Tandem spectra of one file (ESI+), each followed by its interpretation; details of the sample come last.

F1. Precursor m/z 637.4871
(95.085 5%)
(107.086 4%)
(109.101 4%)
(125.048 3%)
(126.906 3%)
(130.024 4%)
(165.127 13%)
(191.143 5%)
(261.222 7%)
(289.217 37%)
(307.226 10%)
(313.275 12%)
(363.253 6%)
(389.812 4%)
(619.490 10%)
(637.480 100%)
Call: Low-mass fragments fit 109.101 C8H13+, 107.086 C8H11+, 95.085 C7H11+. Retention 619 s.

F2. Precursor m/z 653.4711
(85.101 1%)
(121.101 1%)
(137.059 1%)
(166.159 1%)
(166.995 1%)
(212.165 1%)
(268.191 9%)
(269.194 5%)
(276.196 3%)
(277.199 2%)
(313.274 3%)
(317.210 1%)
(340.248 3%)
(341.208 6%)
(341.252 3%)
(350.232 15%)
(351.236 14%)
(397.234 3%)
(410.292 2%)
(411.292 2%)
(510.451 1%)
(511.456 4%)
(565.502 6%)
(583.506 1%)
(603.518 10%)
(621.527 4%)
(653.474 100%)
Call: Ion formula probably C39H66NaO6+. This ion alone may not settle the call. Retention 622 s.

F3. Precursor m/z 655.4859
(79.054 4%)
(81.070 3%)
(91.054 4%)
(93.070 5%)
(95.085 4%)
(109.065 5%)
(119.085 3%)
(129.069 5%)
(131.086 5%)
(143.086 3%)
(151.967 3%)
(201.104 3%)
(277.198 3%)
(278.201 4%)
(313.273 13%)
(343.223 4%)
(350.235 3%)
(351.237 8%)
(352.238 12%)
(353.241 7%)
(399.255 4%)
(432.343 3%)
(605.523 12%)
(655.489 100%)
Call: Low-mass fragments fit 143.086 C11H11+, 131.086 C10H11+, 129.069 C10H9+, 119.085 C9H11+, 109.065 C7H9O+, 95.085 C7H11+, 93.070 C7H9+, 91.054 C7H7+, 81.070 C6H9+, 79.054 C6H7+. Often a marker: 91.054 (benzyl or tropylium); isomers are possible. Retention 629 s.

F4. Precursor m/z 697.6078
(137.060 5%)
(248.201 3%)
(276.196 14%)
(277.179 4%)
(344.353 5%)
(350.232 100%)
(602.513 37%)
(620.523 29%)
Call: Formula candidates: C41H81N2O6+ 0.69. Under C41H81N2O6+: main product ions: 620.523 C38H70NO5+, 602.513 C38H68NO4+, 350.232 C20H32NO4+, 344.353 C21H46NO2+, 276.196 C17H26NO2+, 137.060 C8H9O2+. Retention 630 s.

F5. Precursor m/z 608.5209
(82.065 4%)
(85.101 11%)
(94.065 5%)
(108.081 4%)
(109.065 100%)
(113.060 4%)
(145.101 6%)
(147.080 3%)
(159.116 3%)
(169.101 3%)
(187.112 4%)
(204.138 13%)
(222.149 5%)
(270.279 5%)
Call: Low-mass fragments fit 145.101 C11H13+, 109.065 C7H9O+, 94.065 C6H8N+, 85.101 C6H13+. Retention 631 s.

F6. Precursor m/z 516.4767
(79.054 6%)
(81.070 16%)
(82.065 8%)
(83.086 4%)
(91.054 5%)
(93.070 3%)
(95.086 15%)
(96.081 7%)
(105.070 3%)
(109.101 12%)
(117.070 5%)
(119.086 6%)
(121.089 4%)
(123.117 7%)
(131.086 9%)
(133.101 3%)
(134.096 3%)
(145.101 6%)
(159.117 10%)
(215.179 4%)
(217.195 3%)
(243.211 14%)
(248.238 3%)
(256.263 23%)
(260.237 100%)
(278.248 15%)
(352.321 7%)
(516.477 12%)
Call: Probably Cer 34:3;O2, C34H63NO3, as [M+H-H2O]+. Estimated probability 0.74. Retention 632 s.
Peak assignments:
  m/z 79.054 C6H7+
  m/z 81.070 C6H9+
  m/z 82.065 C5H8N+
  m/z 91.054 C7H7+
  m/z 95.086 C7H11+
  m/z 96.081 C6H10N+
  m/z 109.101 C8H13+
  m/z 117.070 C9H9+
  m/z 119.086 C9H11+
  m/z 123.117 C9H15+
  m/z 131.086 C10H11+
  m/z 145.101 C11H13+
  m/z 159.117 C12H15+
  m/z 215.179 C16H23+
  m/z 243.211 C18H27+
  m/z 256.263 C16H34NO+
  m/z 260.237 C18H30N+
  m/z 278.248 C18H32NO+
  m/z 352.321 C22H42NO2+
  m/z 516.477 precursor

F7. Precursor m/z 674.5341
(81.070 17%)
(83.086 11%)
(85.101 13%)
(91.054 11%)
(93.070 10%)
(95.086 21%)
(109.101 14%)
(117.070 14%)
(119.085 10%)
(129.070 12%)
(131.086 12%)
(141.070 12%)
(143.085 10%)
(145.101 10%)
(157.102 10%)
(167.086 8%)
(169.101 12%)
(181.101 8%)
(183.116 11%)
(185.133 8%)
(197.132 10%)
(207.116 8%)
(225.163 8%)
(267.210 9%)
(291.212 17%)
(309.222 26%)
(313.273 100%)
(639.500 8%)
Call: Ion formula probably C41H72NO6+. Retention 634 s.
Peak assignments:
  m/z 81.070 C6H9+
  m/z 83.086 C6H11+
  m/z 85.101 C6H13+
  m/z 91.054 C7H7+
  m/z 93.070 C7H9+
  m/z 95.086 C7H11+
  m/z 109.101 C8H13+
  m/z 117.070 C9H9+
  m/z 119.085 C9H11+
  m/z 129.070 C10H9+
  m/z 131.086 C10H11+
  m/z 141.070 C11H9+
  m/z 143.085 C11H11+
  m/z 145.101 C11H13+
  m/z 157.102 C12H13+
  m/z 167.086 C13H11+
  m/z 169.101 C13H13+
  m/z 181.101 C14H13+
  m/z 183.116 C14H15+
  m/z 185.133 C14H17+
  m/z 197.132 C15H17+
  m/z 207.116 C16H15+
  m/z 225.163 C17H21+
  m/z 267.210 C20H27+
  m/z 291.212 C22H27+
  m/z 309.222 C22H29O+
  m/z 313.273 C19H37O3+
  m/z 639.500 C41H67O5+

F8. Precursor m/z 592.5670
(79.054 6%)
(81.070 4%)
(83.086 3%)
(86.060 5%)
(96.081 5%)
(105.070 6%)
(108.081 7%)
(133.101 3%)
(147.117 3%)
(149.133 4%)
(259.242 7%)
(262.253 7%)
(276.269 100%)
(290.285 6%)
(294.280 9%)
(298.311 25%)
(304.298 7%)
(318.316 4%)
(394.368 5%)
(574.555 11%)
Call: Probably Cer 38:2;O2, C38H73NO3, as [M+H]+. Estimated probability 0.73. Retention 789 s.
Peak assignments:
  m/z 79.054 C6H7+
  m/z 86.060 C4H8NO+
  m/z 96.081 C6H10N+
  m/z 105.070 C8H9+
  m/z 108.081 C7H10N+
  m/z 259.242 C19H31+
  m/z 262.253 C18H32N+
  m/z 276.269 C19H34N+
  m/z 290.285 C20H36N+
  m/z 294.280 C19H36NO+
  m/z 298.311 C19H40NO+
  m/z 304.298 C21H38N+
  m/z 394.368 C25H48NO2+
  m/z 574.555 C38H72NO2+

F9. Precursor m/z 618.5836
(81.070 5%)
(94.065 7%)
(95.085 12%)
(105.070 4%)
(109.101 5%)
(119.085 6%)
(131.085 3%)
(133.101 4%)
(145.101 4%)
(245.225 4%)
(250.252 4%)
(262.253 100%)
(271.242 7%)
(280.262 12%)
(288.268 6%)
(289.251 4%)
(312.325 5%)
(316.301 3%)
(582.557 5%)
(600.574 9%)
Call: Tentatively the lipid Cer 40:3;O2 (C40H75NO3, [M+H]+). Estimated probability 0.56. Retention 817 s.
Peak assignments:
  m/z 81.070 C6H9+
  m/z 94.065 C6H8N+
  m/z 95.085 C7H11+
  m/z 105.070 C8H9+
  m/z 109.101 C8H13+
  m/z 119.085 C9H11+
  m/z 145.101 C11H13+
  m/z 250.252 C17H32N+
  m/z 262.253 C18H32N+
  m/z 271.242 C20H31+
  m/z 280.262 C18H34NO+
  m/z 288.268 C20H34N+
  m/z 312.325 C20H42NO+
  m/z 600.574 C40H74NO2+

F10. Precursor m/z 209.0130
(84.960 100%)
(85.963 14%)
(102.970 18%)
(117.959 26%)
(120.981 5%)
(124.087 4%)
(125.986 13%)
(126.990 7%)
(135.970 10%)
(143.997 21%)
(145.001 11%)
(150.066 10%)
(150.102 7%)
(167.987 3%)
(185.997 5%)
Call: Likely inorganic or metal-containing ion. Estimated probability 0.80. Retention 826 s.

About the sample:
Organism: Tunicata
Instrument: 6545 Q-TOF LC/MS
Preparation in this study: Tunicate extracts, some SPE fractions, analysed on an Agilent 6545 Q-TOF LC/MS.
Material: tunicate
Method: Agilent 6545 Q-TOF LC/MS
Data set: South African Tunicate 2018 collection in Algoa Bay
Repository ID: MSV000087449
